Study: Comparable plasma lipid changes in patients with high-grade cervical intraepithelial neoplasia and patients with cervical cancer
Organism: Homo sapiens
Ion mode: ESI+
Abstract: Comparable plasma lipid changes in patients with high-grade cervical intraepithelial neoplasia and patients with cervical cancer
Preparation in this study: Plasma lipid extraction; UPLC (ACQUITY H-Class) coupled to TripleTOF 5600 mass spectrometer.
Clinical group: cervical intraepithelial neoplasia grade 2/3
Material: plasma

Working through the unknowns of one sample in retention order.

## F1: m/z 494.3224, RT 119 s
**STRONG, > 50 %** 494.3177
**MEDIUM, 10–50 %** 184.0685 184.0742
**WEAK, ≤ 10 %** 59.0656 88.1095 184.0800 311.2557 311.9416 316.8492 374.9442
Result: Likely the lipid LPC 16:1 (C24H48NO7P, [M+H]+).

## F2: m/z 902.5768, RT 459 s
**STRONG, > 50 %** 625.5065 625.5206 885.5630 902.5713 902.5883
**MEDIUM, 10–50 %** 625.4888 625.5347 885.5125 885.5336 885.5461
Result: Tentative composition C45H85NNaO15+. Another ion of the same compound would help confirm this. (p = 0.60).
Peaks: m/z 625.4888 C33H69O10+ | m/z 625.5206 C39H70NaO4+ | m/z 885.5461 C45H82NaO15+ (NH3 lost) | m/z 885.5630 C45H82NaO15+ (NH3 lost) | m/z 902.5713 C45H85NNaO15+ (precursor) | m/z 902.5883 C45H85NNaO15+ (precursor)

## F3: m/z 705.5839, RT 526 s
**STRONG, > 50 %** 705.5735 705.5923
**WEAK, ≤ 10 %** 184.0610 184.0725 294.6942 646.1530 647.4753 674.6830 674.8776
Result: A weak lead: SM 34:0;O2, C39H81N2O6P, [M+H]+.

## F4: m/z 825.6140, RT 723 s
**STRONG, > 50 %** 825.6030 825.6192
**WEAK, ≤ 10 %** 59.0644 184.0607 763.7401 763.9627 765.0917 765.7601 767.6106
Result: Tentative composition C47H87NO8P+. The selected precursor is its M+1 isotope peak.

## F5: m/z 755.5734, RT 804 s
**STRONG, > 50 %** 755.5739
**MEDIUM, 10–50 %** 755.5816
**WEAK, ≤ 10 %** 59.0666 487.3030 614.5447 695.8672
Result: A weak lead: PE-Cer 40:4;O3, C42H79N2O7P, [M+H]+. (p = 0.67)
